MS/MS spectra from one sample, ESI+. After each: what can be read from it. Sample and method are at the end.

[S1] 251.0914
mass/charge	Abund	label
163.0752	29	C10H11O2+ loss of C3H4O3
177.0908	5	C11H13O2+ loss of C2H2O3
191.0702	100	C11H11O3+ loss of C2H4O2
205.0861	12	C12H13O3+ loss of CH2O2
Interpretation: Ion C13H15O5+, likely [M+H]+ of C13H14O5; structure open. RT 8.8 min.

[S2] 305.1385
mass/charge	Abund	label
111.0743	4
161.0593	4	C10H9O2+
175.0751	9	C11H11O2+
203.0700	8	C12H11O3+
217.0854	22	C13H13O3+ loss of C4H8O2
217.1221	45	C14H17O2+ loss of C3H4O3
218.0944	9
222.0013	4
227.1067	7	C15H15O2+ loss of C2H6O3
245.1166	23	C15H17O3+ loss of C2H4O2
259.1327	100	C16H19O3+ loss of CH2O2
287.1282	8
305.1377	7	C17H21O5+ (precursor)
Interpretation: Ion C17H21O5+, likely [M+H]+ of C17H20O5; structure open. RT 8.8 min.

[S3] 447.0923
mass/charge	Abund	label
121.0279	100	C7H5O2+
201.9073	5
229.0465	5
285.0750	19	C16H13O5+
409.7828	6
Interpretation: Ion formula probably C21H19O11+. RT 8.8 min.

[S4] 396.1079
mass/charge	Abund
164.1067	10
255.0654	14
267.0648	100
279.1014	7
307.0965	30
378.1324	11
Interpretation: Losses from the precursor: C5H7NO3 to 267.0648. Small ions: 164.1067 C10H14NO+. RT 8.8 min.

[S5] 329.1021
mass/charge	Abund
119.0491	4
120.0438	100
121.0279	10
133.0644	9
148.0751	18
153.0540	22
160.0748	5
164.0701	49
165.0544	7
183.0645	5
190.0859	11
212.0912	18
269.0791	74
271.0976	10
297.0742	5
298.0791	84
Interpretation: Ion formula probably C18H17O6+. A better scan would help confirm this. Some main peaks are unassigned, so the spectrum may be mixed. RT 8.9 min.

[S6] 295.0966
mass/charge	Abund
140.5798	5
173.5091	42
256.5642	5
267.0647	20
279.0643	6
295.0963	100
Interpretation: Composition C18H15O4+; not identified further. A better scan would help confirm this. RT 8.9 min.

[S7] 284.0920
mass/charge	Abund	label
239.0690	9	C15H11O3+ loss of CH3NO
242.0561	43	C14H10O4+•
267.0638	100	C16H11O4+ loss of NH3
270.0496	35
270.0728	28
Interpretation: Ion formula probably C16H14NO4+. RT 9.0 min.

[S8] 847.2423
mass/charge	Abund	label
523.1382	100	C31H23O8+
685.1911	96
Interpretation: Ion formula probably C41H44NaO18+. RT 9.0 min.

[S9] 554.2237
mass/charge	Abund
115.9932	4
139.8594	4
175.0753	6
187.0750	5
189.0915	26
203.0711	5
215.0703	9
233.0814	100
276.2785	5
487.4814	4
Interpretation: Composition C26H36NO12+; not identified further. A better scan would help confirm this. RT 9.2 min.

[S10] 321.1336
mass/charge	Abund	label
91.0537	24	C7H7+
117.0693	7	C9H9+
129.0695	7	C10H9+
145.0643	6	C10H9O+
171.0798	4	C12H11O+
175.0751	16	C11H11O2+
187.1118	6	C13H15O+
215.1064	100	C14H15O2+
216.0777	11	C13H12O3+•
217.0859	6	C13H13O3+
229.1217	5	C15H17O2+ loss of C2H4O4
257.1173	12
261.1118	12	C15H17O4+ loss of C2H4O2
Interpretation: Ion C17H21O6+, likely [M+H]+ of C17H20O6; structure open. RT 9.2 min.

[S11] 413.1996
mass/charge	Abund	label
97.0643	81	C6H9O+
109.0644	43	C7H9O+
119.0849	11	C9H11+
145.1005	14	C11H13+
147.1165	12	C11H15+
171.1160	11	C13H15+
173.1325	18	C13H17+
175.1474	14	C13H19+
187.1478	14	C14H19+
189.1631	10	C14H21+
201.1634	55	C15H21+
213.1637	11	C16H21+
253.1944	24	C19H25+
271.2055	39	C19H27O+
279.2110	25
297.2212	70
315.2316	30	C21H31O2+ loss of H2O4S
333.2423	100
Interpretation: Ion C21H33O6S+, likely [M+H]+ of C21H32O6S; structure open. RT 9.4 min.

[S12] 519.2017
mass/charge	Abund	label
137.0591	27	C8H9O2+
161.0592	25	C10H9O2+
162.0669	26	C10H10O2+•
261.0907	27	C18H13O2+
263.1064	34	C18H15O2+
279.1015	59	C18H15O3+
281.1168	23	C18H17O3+
291.1013	100	C19H15O3+
292.1093	27	C19H16O3+•
293.1170	40	C19H17O3+
307.0962	53	C19H15O4+
309.1120	92
310.1202	53
311.1279	24
312.1354	27	C19H20O4+•
324.1352	25	C20H20O4+•
325.1078	56
340.1304	63
Interpretation: Ion formula probably C30H31O8+. RT 9.4 min.

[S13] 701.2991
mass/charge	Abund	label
87.6058	5
92.6594	5
148.4964	7
148.5182	12
148.5291	7
156.2611	6
173.4982	6
173.5124	14
477.2448	29	C24H38NaO8+
539.2460	100	C27H39O11+
701.3053	16
Interpretation: Ion C31H50NaO16+, likely [M+Na]+ of C31H50O16; structure open. RT 9.6 min.

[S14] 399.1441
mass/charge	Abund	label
121.0279	10	C7H5O2+
229.0857	100	C14H13O3+
231.0311	5
267.0644	11	C16H11O4+
269.0808	5	C16H13O4+
307.0950	4	C19H15O4+ loss of C3H8O3
321.1123	4
325.0684	4
349.1071	18
367.1176	37
Interpretation: Ion formula probably C22H23O7+. RT 9.8 min.

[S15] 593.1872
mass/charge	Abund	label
219.0292	9
221.0418	5
246.9179	6
261.0402	12
263.0550	6	C13H11O6+
269.0805	100	C16H13O4+
315.0840	6
Interpretation: Tentatively COc1ccc(-c2coc3cc(OC4OC(CO)C(O)C(OC5OC(CO)C(O)C(O)C5O)C4O)ccc3c2=O)cc1 or a related isomer (C28H32O14, [M+H]+). RT 9.8 min.
Structure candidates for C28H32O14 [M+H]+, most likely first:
- 0.17 COc1ccc(-c2coc3cc(OC4OC(CO)C(O)C(OC5OC(CO)C(O)C(O)C5O)C4O)ccc3c2=O)cc1
- 0.05 COc1ccc(-c2coc3cc(OC4OC(COC5OC(CO)C(O)C(O)C5O)C(O)C(O)C4O)ccc3c2=O)cc1
- 0.78 not listed

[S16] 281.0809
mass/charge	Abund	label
107.0488	7	C7H7O+
125.0535	5
193.1005	9	C15H13+ loss of C2O4
203.0857	11	C16H11+ loss of CH2O4
221.0956	27
242.9156	6
249.0894	7
281.0804	100	C17H13O4+ (precursor)
Interpretation: Ion formula probably C17H13O4+. RT 9.8 min.

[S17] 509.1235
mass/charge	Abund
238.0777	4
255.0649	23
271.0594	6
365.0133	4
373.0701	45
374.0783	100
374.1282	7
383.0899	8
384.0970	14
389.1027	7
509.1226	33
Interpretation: Ion formula probably C30H21O8+. Another ion of the same compound would help confirm this. RT 9.9 min.

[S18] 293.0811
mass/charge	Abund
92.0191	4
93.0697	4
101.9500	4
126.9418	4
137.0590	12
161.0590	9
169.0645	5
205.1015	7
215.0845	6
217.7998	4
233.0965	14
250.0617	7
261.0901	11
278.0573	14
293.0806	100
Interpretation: Ion C18H13O4+, likely [M+H]+ of C18H12O4; structure open. RT 10.1 min.

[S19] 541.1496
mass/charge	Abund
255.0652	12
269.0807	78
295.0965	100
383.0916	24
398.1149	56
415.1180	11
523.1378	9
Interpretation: Unknown. RT 10.2 min.

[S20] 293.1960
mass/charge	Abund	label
81.0329	9	C5H5O+
81.0695	8	C6H9+
82.0299	5
83.0854	5	C6H11+
85.0281	11	C4H5O2+
95.0487	11	C6H7O+
107.0846	6	C8H11+
151.1113	100	C10H15O+
213.9334	6
Interpretation: Tentatively Octyl beta-D-glucopyranoside, CCCCCCCCOC1OC(CO)C(O)C(O)C1O or a related isomer (C14H28O6, [M+H]+). RT 10.4 min.
Structure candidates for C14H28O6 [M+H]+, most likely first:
- 0.16 Octyl beta-D-glucopyranoside, CCCCCCCCOC1OC(CO)C(O)C(O)C1O
- 0.84 not listed

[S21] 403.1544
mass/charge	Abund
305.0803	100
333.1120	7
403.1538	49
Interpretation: Unknown. RT 10.8 min.

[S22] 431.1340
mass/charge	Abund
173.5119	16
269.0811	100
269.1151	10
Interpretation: Composition C22H23O9+; not identified further. A better scan would help confirm this. RT 11.0 min.

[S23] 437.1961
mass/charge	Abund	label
95.0849	8	C7H11+
255.0648	100	C15H11O4+
267.0647	62	C16H11O4+
281.0806	13	C17H13O4+
335.1277	15
347.1286	19
405.1693	99	C25H25O5+ loss of CH4O
Interpretation: Ion formula probably C26H29O6+. RT 11.0 min.

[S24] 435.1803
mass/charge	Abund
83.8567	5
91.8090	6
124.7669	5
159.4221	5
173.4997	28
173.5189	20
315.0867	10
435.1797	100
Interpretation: Ion formula probably C21H32NaO6S+. Another ion of the same compound would help confirm this. RT 11.4 min.

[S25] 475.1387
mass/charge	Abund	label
147.0438	14	C9H7O2+
251.0699	25	C16H11O3+
279.0298	5
279.0649	100	C17H11O4+
297.0755	43	C17H13O5+
Interpretation: Ion formula probably C27H23O8+. RT 11.4 min.

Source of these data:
Species: Sorghum bicolor
Instrument: Orbitrap Fusion
Preparation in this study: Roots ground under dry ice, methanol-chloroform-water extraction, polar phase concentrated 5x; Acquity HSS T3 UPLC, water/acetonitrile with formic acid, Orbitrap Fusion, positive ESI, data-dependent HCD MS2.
Strain: accession PI56
Material: root
Method: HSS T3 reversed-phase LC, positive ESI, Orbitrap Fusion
Project: Sorghum Root Metabolomics
Tags: Sorghum, root, plant
